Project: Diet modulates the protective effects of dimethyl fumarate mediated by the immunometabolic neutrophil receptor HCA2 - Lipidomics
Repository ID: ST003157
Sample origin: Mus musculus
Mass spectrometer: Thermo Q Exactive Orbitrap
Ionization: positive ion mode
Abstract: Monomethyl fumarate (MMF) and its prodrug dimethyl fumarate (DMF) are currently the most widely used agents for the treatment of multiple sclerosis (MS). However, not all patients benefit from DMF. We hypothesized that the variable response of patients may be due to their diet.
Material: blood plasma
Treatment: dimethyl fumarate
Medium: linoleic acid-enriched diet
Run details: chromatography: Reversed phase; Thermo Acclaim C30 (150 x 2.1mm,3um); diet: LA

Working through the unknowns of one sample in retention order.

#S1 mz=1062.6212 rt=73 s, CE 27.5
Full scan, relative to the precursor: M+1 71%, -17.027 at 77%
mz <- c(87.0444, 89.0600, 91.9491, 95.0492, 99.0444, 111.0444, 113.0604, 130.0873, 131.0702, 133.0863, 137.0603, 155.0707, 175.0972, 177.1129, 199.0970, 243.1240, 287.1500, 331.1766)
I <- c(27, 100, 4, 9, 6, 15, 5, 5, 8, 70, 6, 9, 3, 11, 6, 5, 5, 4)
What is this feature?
Fragments with one fitting formula: 89.0600 C4H9O2+, 87.0444 C4H7O2+.

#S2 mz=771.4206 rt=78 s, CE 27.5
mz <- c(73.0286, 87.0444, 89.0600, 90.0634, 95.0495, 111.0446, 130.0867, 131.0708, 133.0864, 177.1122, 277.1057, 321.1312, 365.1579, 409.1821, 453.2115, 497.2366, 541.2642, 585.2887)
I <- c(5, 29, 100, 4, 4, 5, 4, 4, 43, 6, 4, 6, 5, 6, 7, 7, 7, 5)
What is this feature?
Fragments with one fitting formula: 89.0600 C4H9O2+, 87.0444 C4H7O2+.

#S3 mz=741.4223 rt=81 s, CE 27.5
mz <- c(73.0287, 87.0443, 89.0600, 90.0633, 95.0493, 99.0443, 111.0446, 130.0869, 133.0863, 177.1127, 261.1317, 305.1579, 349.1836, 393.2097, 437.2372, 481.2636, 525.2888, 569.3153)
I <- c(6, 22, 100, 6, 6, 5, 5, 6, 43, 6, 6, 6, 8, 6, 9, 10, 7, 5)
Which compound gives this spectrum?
Fragments with one fitting formula: 89.0600 C4H9O2+, 87.0443 C4H7O2+, 73.0287 C3H5O2+. Tentative formulas, best first: C42H61O11+, score 0.26; C35H65O16+, score 0.16.

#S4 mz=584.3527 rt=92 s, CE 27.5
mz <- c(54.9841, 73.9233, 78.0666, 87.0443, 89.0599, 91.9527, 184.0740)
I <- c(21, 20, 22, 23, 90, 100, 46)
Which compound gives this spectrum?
Fragments with one fitting formula: 89.0599 C4H9O2+, 87.0443 C4H7O2+.

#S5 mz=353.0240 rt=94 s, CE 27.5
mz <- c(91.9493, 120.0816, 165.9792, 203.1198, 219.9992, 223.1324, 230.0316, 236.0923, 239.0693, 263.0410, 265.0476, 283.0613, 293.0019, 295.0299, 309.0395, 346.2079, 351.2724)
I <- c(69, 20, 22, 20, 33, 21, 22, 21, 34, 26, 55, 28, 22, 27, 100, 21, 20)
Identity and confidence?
Fragments with one fitting formula: 120.0816 C8H10N+. The spectrum may be mixed.

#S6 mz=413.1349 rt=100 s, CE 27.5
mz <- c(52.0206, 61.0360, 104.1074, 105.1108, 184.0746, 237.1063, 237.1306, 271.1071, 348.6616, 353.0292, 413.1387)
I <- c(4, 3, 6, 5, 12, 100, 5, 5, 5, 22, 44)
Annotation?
Precursor loses C6H8O6 to 237.1063. Fragments with one fitting formula: 104.1074 C5H14NO+.

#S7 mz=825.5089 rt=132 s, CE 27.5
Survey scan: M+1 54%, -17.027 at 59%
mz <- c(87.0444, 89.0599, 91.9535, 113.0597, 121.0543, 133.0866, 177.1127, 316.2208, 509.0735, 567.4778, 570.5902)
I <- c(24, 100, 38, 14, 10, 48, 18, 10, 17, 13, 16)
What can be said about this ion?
Fragments with one fitting formula: 89.0599 C4H9O2+, 87.0444 C4H7O2+.

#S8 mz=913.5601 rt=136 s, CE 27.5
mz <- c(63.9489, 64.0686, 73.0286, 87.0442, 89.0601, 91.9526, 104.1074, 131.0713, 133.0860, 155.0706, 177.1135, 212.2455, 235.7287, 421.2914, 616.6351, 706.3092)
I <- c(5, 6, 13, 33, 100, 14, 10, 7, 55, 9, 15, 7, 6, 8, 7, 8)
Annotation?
Fragments with one fitting formula: 104.1074 C5H14NO+, 89.0601 C4H9O2+, 87.0442 C4H7O2+, 73.0286 C3H5O2+. The spectrum may be mixed.

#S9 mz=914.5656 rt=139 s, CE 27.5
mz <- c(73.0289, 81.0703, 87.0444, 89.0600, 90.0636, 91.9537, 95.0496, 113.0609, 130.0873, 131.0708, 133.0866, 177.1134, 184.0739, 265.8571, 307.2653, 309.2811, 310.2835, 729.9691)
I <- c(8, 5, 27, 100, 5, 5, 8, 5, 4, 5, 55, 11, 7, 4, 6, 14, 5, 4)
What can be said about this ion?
Fragments with one fitting formula: 89.0600 C4H9O2+, 87.0444 C4H7O2+, 81.0703 C6H9+, 73.0289 C3H5O2+.

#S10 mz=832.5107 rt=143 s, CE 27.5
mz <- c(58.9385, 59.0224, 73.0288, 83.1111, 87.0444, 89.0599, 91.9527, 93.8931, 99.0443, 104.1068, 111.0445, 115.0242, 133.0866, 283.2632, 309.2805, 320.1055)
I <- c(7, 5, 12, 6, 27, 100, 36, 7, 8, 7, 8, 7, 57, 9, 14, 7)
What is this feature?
Fragments with one fitting formula: 104.1068 C5H14NO+, 89.0599 C4H9O2+, 87.0444 C4H7O2+, 73.0288 C3H5O2+.

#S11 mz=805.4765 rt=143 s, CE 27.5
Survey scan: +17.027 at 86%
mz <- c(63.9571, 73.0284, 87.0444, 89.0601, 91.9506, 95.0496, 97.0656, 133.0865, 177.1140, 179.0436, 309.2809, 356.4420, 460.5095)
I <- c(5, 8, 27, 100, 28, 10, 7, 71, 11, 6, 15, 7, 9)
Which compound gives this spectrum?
Fragments with one fitting formula: 89.0601 C4H9O2+, 87.0444 C4H7O2+, 73.0284 C3H5O2+.

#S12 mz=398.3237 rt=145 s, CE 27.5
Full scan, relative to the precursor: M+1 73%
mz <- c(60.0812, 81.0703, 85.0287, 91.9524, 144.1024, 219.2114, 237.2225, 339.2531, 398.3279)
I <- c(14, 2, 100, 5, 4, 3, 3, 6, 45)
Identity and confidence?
Fragments with one fitting formula: 85.0287 C4H5O2+, 60.0812 C3H10N+. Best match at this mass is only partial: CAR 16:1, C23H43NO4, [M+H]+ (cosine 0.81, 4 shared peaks).

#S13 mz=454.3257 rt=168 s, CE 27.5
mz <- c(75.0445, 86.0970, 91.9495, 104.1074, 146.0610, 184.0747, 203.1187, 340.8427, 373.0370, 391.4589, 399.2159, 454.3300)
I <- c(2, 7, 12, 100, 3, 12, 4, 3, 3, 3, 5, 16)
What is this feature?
Probably LPC O-14:0, C22H48NO6P, as [M+H]+. Estimated probability 0.77.
Peaks:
- 454.3300 C22H49NO6P+ precursor
- 104.1074 C5H14NO+
- 86.0970 C5H12N+

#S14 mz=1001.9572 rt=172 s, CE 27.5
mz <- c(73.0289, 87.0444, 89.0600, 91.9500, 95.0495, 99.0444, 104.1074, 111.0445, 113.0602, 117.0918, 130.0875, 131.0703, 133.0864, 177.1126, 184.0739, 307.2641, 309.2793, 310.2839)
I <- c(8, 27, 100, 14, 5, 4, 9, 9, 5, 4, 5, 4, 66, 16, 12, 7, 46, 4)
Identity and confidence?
Fragments with one fitting formula: 104.1074 C5H14NO+, 89.0600 C4H9O2+, 87.0444 C4H7O2+, 73.0289 C3H5O2+.

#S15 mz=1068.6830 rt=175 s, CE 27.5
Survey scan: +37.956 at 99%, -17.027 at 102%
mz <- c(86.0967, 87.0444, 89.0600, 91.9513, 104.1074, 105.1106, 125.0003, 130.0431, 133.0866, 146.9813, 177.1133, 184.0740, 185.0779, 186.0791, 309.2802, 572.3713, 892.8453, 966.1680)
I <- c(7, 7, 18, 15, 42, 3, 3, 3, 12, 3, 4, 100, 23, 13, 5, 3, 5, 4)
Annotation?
Fragments with one fitting formula: 104.1074 C5H14NO+, 89.0600 C4H9O2+, 87.0444 C4H7O2+, 86.0967 C5H12N+.
